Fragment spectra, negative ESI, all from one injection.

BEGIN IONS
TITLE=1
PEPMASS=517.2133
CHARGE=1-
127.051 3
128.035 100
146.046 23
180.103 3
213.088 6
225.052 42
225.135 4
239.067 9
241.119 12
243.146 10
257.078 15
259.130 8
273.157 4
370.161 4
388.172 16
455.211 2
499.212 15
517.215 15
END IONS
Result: Tentative composition C21H33N4O11-. Estimated probability 0.61. Retention 179 s. Energy setting: 30.
Assigned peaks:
- 128.035 = C5H6NO3-
- 146.046 = C5H8NO4-
- 213.088 = C9H13N2O4-
- 225.052 = C9H9N2O5-
- 239.067 = C10H11N2O5-
- 241.119 = C11H17N2O4-
- 243.146 = C10H19N4O3-
- 257.078 = C10H13N2O6-
- 259.130 = C11H19N2O5-
- 370.161 = C16H24N3O7-
- 388.172 = C16H26N3O8-
- 517.215 = C21H33N4O11- precursor

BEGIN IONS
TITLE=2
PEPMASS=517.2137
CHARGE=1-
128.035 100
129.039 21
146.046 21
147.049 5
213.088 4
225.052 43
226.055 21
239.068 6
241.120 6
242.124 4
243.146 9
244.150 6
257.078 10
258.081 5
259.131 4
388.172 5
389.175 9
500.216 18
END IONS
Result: Tentative composition C21H33N4O11-. Estimated probability 0.61. Retention 179 s. Energy setting: 30.
Assigned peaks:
- 128.035 = C5H6NO3-
- 146.046 = C5H8NO4-
- 213.088 = C9H13N2O4-
- 225.052 = C9H9N2O5-
- 239.068 = C10H11N2O5-
- 241.120 = C11H17N2O4-
- 242.124 = C8H20NO7-
- 243.146 = C10H19N4O3-
- 257.078 = C10H13N2O6-
- 259.131 = C11H19N2O5-
- 388.172 = C16H26N3O8-

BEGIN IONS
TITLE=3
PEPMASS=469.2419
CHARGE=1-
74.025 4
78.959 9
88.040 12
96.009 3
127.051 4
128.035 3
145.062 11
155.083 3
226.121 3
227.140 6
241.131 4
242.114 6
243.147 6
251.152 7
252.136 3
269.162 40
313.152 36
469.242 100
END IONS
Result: Ion C20H33N6O7-, likely [M-H]- of C20H34N6O7; structure open. A better scan would help confirm this. Estimated probability 0.73. Retention 180 s. Energy setting: 30.
Assigned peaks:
- 74.025 = C2H4NO2-
- 88.040 = C3H6NO2-
- 96.009 = C4H2NO2-
- 127.051 = C5H7N2O2-
- 128.035 = C5H6NO3-
- 145.062 = C5H9N2O3-
- 155.083 = C7H11N2O2-
- 227.140 = C11H19N2O3-
- 241.131 = C10H17N4O3-
- 242.114 = C10H16N3O4-
- 243.147 = C10H19N4O3-
- 251.152 = C14H21NO3-•
- 252.136 = C12H18N3O3-
- 269.162 = C12H21N4O3-
- 313.152 = C13H21N4O5-
- 469.242 = C20H33N6O7- precursor

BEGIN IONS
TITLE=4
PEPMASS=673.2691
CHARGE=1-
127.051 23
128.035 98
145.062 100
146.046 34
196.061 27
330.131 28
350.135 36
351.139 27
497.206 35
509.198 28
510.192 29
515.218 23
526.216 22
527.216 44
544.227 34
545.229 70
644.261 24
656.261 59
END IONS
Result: Ion C27H41N6O14-, likely [M-H]- of C27H42N6O14; structure open. A better scan would help confirm this. Estimated probability 0.89. Retention 180 s. Energy setting: 30.
Assigned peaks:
- 127.051 = C5H7N2O2-
- 128.035 = C5H6NO3-
- 145.062 = C5H9N2O3-
- 146.046 = C5H8NO4-
- 196.061 = C9H10NO4-
- 330.131 = C13H20N3O7-
- 350.135 = C16H20N3O6-
- 497.206 = C13H33N6O14-
- 509.198 = C20H33N2O13-
- 510.192 = C17H30N6O12-•
- 526.216 = C22H32N5O10-
- 527.216 = C26H31N4O8-
- 544.227 = C22H34N5O11-

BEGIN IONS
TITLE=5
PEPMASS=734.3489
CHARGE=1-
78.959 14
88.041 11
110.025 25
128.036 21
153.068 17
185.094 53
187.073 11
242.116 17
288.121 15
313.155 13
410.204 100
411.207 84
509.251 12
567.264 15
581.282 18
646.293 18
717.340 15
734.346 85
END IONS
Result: Fragments with one fitting formula: 128.036 C5H6NO3-, 110.025 C5H4NO2-, 88.041 C3H6NO2-. Retention 182 s. Energy setting: 30.

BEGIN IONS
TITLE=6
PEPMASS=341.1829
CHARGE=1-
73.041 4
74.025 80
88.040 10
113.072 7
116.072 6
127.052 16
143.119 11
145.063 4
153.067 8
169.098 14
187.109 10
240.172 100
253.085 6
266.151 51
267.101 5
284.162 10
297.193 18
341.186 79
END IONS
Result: Neutral losses: CO2 to 297.193, C2H5NO2 to 266.151. Ranked ion formulas (unconfirmed): C15H25N4O5-, score 0.74. The first would be C15H26N4O5 as [M-H]-. If C15H25N4O5-: peaks explained: 297.193 C14H25N4O3-, 284.162 C13H22N3O4-, 266.151 C13H20N3O3-, 240.172 C12H22N3O2-, 187.109 C8H15N2O3-, 169.098 C8H13N2O2-, 153.067 C7H9N2O2-, 145.063 C5H9N2O3-, 143.119 C7H15N2O-, 127.052 C5H7N2O2-, 116.072 C5H10NO2-, 113.072 C5H9N2O-, 88.040 C3H6NO2-, 74.025 C2H4NO2-, 73.041 C2H5N2O-. Retention 184 s. Energy setting: 30.

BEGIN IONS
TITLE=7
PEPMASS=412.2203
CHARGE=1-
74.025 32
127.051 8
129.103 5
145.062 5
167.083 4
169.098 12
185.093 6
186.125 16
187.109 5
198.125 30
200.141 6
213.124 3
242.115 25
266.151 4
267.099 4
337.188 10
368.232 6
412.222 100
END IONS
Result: [M-H]- of C18H31N5O6; a weak lead is CCC(C)C(N)C(=O)N1CCCC1C(=O)NC(C)C(=O)NCC(=O)NCC(=O)O or something close to it. Likely class: Polypeptides. Estimated probability 0.51. Retention 185 s. Energy setting: 30.
Assigned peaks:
- 74.025 = C2H4NO2-
- 127.051 = C5H7N2O2-
- 129.103 = C6H13N2O-
- 145.062 = C5H9N2O3-
- 167.083 = C8H11N2O2-
- 169.098 = C8H13N2O2-
- 185.093 = C8H13N2O3-
- 186.125 = C8H16N3O2-
- 187.109 = C8H15N2O3-
- 198.125 = C9H16N3O2-
- 200.141 = C9H18N3O2-
- 213.124 = C10H17N2O3-
- 242.115 = C10H16N3O4-
- 266.151 = C13H20N3O3-
- 267.099 = C12H15N2O5-
- 337.188 = C16H25N4O4- (loss of C2H5NO2)
- 412.222 = C18H30N5O6- precursor

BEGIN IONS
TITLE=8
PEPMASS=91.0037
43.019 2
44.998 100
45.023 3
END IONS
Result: The ion is C2H3O4-. A better scan would help confirm this. Estimated probability 0.94. Retention 185 s. Energy setting: 30.
Assigned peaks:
- 44.998 = CHO2- (loss of CH2O2)

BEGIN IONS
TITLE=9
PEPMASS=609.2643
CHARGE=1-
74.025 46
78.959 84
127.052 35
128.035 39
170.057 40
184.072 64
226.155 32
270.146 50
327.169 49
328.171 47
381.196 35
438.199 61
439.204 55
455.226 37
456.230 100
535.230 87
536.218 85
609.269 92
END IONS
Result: Fragments with one fitting formula: 170.057 C6H8N3O3-, 128.035 C5H6NO3-, 74.025 C2H4NO2-. Often a marker: 74.025 (glycinate); isomers are possible. Retention 185 s. Energy setting: 30.

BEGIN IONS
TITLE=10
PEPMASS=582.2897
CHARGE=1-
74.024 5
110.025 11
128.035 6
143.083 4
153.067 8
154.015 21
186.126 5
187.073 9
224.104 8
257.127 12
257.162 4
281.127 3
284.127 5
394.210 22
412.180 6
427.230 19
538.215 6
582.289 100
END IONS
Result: Ion C25H40N7O9-, likely [M-H]- of C25H41N7O9; structure open. A better scan would help confirm this. Estimated probability 0.79. Retention 186 s. Energy setting: 30.
Assigned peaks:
- 74.024 = C2H4NO2-
- 110.025 = C5H4NO2-
- 128.035 = C5H6NO3-
- 143.083 = C6H11N2O2-
- 153.067 = C7H9N2O2-
- 154.015 = C6H4NO4-
- 186.126 = C8H16N3O2-
- 187.073 = C7H11N2O4-
- 224.104 = C10H14N3O3-
- 257.127 = C12H19NO5-•
- 257.162 = C11H21N4O3-
- 281.127 = C14H19NO5-•
- 284.127 = C13H14N7O-
- 394.210 = C18H28N5O5-
- 412.180 = C12H26N7O9-
- 427.230 = C18H31N6O6-
- 582.289 = C25H40N7O9- precursor

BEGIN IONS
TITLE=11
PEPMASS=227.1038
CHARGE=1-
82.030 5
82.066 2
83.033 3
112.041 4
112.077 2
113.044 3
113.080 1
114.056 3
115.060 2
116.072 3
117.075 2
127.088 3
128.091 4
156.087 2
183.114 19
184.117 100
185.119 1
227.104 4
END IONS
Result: The ion is C10H15N2O4-. Possibly formed in the source. Much of the strong signal is not assigned to this ion. Retention 189 s. Energy setting: 30.

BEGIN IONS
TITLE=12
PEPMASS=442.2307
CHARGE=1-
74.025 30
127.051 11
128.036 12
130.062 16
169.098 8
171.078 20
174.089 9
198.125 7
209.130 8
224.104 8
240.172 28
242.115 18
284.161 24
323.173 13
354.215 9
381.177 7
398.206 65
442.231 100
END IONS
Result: Ion C19H32N5O7-, likely [M-H]- of C19H33N5O7; structure open. Estimated probability 0.99. Retention 190 s. Energy setting: 30.
Assigned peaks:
- 74.025 = C2H4NO2-
- 127.051 = C5H7N2O2-
- 128.036 = C5H6NO3-
- 130.062 = C4H8N3O2-
- 169.098 = C8H13N2O2-
- 171.078 = C7H11N2O3-
- 174.089 = C6H12N3O3-
- 198.125 = C9H16N3O2-
- 209.130 = C11H17N2O2-
- 224.104 = C10H14N3O3-
- 240.172 = C12H22N3O2-
- 242.115 = C10H16N3O4-
- 284.161 = C13H22N3O4-
- 323.173 = C15H23N4O4-
- 354.215 = C16H28N5O4- (loss of C3H4O3)
- 381.177 = C17H25N4O6- (loss of C2H7NO)
- 442.231 = C19H32N5O7- precursor

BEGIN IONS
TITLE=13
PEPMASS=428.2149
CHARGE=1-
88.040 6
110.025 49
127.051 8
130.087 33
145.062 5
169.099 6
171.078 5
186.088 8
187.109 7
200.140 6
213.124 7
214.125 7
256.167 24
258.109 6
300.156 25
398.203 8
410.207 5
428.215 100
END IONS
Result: Ion C18H30N5O7-, likely [M-H]- of C18H31N5O7; structure open. Likely class: Carboxylic acids and derivatives. A better scan would help confirm this. Estimated probability 0.90. Retention 193 s. Energy setting: 30.
Assigned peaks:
- 88.040 = C3H6NO2-
- 110.025 = C5H4NO2-
- 127.051 = C5H7N2O2-
- 130.087 = C6H12NO2-
- 145.062 = C5H9N2O3-
- 169.099 = C8H13N2O2-
- 171.078 = C7H11N2O3-
- 186.088 = C7H12N3O3-
- 187.109 = C8H15N2O3-
- 200.140 = C9H18N3O2-
- 213.124 = C10H17N2O3-
- 256.167 = C12H22N3O3-
- 258.109 = C10H16N3O5-
- 300.156 = C13H22N3O5-
- 428.215 = C18H30N5O7- precursor

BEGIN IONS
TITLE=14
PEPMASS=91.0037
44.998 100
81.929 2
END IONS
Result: The ion is C2H3O4-. A better scan would help confirm this. Estimated probability 0.96. Retention 193 s. Energy setting: 30.
Assigned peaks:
- 44.998 = CHO2- (loss of CH2O2)

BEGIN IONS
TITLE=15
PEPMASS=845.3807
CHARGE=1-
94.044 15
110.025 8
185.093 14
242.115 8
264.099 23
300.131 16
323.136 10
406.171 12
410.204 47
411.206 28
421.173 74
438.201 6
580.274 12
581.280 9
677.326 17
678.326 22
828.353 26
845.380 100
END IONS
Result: Neutral losses: NH3 to 828.353. Fragments with one fitting formula: 110.025 C5H4NO2-. Retention 194 s. Energy setting: 30.

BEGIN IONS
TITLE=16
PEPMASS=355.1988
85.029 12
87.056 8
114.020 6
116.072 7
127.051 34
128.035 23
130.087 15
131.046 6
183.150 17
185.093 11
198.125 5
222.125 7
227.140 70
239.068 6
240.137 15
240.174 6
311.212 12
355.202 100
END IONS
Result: Ranked ion formulas (unconfirmed): C16H27N4O5-, score 0.79. The first would be C16H28N4O5 as [M-H]-. If C16H27N4O5-: fragments: 239.068 C10H11N2O5-, 227.140 C11H19N2O3-, 222.125 C11H16N3O2-, 198.125 C9H16N3O2-, 185.093 C8H13N2O3-, 183.150 C10H19N2O-, 131.046 C4H7N2O3-, 130.087 C6H12NO2-, 128.035 C5H6NO3-, 127.051 C5H7N2O2-, 116.072 C5H10NO2-, 114.020 C4H4NO3-, 87.056 C3H7N2O-, 85.029 C4H5O2-. Retention 194 s. Energy setting: 30.

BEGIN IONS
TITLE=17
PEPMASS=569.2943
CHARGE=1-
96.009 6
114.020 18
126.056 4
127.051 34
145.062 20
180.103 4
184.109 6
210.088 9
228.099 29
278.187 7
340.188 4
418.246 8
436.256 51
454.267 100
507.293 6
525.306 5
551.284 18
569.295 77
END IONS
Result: [M-H]- of C25H42N6O9; a weak lead is CCC(C)C(NC(=O)C(N)CCC(=O)O)C(=O)NC(C(=O)N1CCCC1C(=O)NC(CC(N)=O)C(=O)O)C(C)C or something close to it. Estimated probability 0.51. Retention 195 s. Energy setting: 30.
Assigned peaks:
- 96.009 = C4H2NO2-
- 114.020 = C4H4NO3-
- 126.056 = C6H8NO2-
- 127.051 = C5H7N2O2-
- 145.062 = C5H9N2O3-
- 180.103 = C10H14NO2-
- 184.109 = C8H14N3O2-
- 210.088 = C9H12N3O3-
- 228.099 = C9H14N3O4-
- 278.187 = C15H24N3O2-
- 340.188 = C16H26N3O5-
- 454.267 = C21H36N5O6-
- 507.293 = C24H39N6O6- (loss of CH2O3)
- 551.284 = C25H39N6O8- (loss of H2O)
- 569.295 = C25H41N6O9- precursor

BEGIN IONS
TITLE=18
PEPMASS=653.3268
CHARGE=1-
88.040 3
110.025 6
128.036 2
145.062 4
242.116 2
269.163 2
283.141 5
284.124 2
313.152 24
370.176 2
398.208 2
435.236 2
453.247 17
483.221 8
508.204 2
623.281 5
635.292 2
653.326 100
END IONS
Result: Tentative composition C28H45N8O10-. Estimated probability 0.59. Retention 195 s. Energy setting: 30.
Assigned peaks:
- 88.040 = C3H6NO2-
- 110.025 = C5H4NO2-
- 128.036 = C5H6NO3-
- 145.062 = C5H9N2O3-
- 242.116 = C11H12N7-
- 283.141 = C12H19N4O4-
- 284.124 = C12H18N3O5-
- 313.152 = C13H21N4O5-
- 370.176 = C20H24N3O4-
- 453.247 = C20H33N6O6-
- 483.221 = C20H31N6O8-
- 623.281 = C26H39N8O10- (loss of C2H6)
- 653.326 = C28H45N8O10- precursor

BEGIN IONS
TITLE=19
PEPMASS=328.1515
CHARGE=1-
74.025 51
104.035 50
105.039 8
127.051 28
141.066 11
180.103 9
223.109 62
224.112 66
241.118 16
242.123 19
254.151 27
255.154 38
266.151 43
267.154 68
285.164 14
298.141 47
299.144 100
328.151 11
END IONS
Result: The ion is C14H22N3O6-. A better scan would help confirm this. Retention 196 s. Energy setting: 30.

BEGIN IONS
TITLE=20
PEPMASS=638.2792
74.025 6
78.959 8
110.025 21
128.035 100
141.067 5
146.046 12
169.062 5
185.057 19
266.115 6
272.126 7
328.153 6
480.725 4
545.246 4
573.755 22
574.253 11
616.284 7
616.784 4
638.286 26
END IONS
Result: Ion C27H40N7O11-, likely [M-H]- of C27H41N7O11; structure open. A better scan would help confirm this. Estimated probability 0.73. Retention 197 s. Energy setting: 30.
Assigned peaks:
- 74.025 = C2H4NO2-
- 110.025 = C5H4NO2-
- 128.035 = C5H6NO3-
- 141.067 = C6H9N2O2-
- 146.046 = C5H8NO4-
- 169.062 = C7H9N2O3-
- 185.057 = C7H9N2O4-
- 328.153 = C15H18N7O2-
- 545.246 = C23H37N4O11- (loss of C4H3N3)
- 638.286 = C27H40N7O11- precursor

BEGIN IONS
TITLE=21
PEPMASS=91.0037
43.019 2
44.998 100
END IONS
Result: The ion is C2H3O4-. A better scan would help confirm this. Estimated probability 0.96. Retention 198 s. Energy setting: 30.
Assigned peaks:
- 44.998 = CHO2- (loss of CH2O2)

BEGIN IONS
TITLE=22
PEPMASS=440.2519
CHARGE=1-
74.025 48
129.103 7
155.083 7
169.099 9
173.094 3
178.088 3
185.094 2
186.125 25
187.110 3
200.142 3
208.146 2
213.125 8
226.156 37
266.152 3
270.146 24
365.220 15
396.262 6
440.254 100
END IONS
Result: Neutral losses: CO2 to 396.262, C2H5NO2 to 365.220. Ranked ion formulas (unconfirmed): C20H34N5O6-, score 0.63. The first would be C20H35N5O6 as [M-H]-. If C20H34N5O6-: main product ions: 396.262 C19H34N5O4-, 365.220 C18H29N4O4-, 270.146 C12H20N3O4-, 226.156 C11H20N3O2-, 213.125 C10H17N2O3-, 208.146 C11H18N3O-, 186.125 C8H16N3O2-, 185.094 C8H13N2O3-, 178.088 C10H12NO2-, 173.094 C7H13N2O3-, 169.099 C8H13N2O2-, 155.083 C7H11N2O2-, 129.103 C6H13N2O-, 74.025 C2H4NO2-. Retention 199 s. Energy setting: 30.

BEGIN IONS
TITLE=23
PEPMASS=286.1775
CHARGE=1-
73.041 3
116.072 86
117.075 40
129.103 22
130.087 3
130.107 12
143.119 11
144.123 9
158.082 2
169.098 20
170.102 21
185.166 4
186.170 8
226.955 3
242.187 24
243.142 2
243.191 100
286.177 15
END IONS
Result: The ion is C13H24N3O4-. Possibly formed in the source. Retention 200 s. Energy setting: 30.

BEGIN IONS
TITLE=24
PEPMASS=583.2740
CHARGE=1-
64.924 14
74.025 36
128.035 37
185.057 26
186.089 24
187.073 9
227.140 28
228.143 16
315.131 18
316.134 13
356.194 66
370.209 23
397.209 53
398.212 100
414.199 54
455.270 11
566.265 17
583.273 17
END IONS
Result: Ion C25H39N6O10-, likely [M-H]- of C25H40N6O10; structure open. A better scan would help confirm this. Estimated probability 0.92. Retention 200 s. Energy setting: 30.
Assigned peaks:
- 74.025 = C2H4NO2-
- 128.035 = C5H6NO3-
- 185.057 = C7H9N2O4-
- 186.089 = C7H12N3O3-
- 227.140 = C11H19N2O3-
- 315.131 = C12H19N4O6-
- 316.134 = C21H18NO2-
- 397.209 = C18H29N4O6-
- 414.199 = C17H28N5O7-
- 583.273 = C25H39N6O10- precursor

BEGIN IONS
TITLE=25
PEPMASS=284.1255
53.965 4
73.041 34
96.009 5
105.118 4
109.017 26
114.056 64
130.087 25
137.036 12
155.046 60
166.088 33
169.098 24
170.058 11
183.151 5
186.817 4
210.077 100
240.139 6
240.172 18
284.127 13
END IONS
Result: Tentative composition C12H18N3O5-. Possibly formed in the source. Estimated probability 0.51. Retention 201 s. Energy setting: 30.
Assigned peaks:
- 73.041 = C2H5N2O-
- 96.009 = C4H2NO2-
- 109.017 = C5H3NO2-•
- 114.056 = C5H8NO2-
- 130.087 = C6H12NO2-
- 137.036 = C6H5N2O2-
- 155.046 = C6H7N2O3-
- 166.088 = C9H12NO2-
- 169.098 = C8H13N2O2-
- 170.058 = C6H8N3O3-
- 210.077 = C10H12NO4- (loss of C2H6N2O)
- 284.127 = C12H18N3O5- precursor

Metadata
Source: Lacticaseibacillus casei
Mass spectrometer: Thermo Orbitrap Exploris 120
Study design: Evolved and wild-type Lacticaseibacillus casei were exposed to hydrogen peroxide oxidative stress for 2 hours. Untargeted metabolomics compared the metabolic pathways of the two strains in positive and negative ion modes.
This injection: treatment: hydrogen peroxide oxidative stress; genotype: wild type; dose: 1.5 mM; material: bacterial cells; time: 2 hours; method: negative ion mode, reversed phase; medium: MRS
Title: Study on the metabolic pathways of evolutionary Lacticaseibacillus casei and wild-type Lacticaseibacillus casei under oxidative stress
Repository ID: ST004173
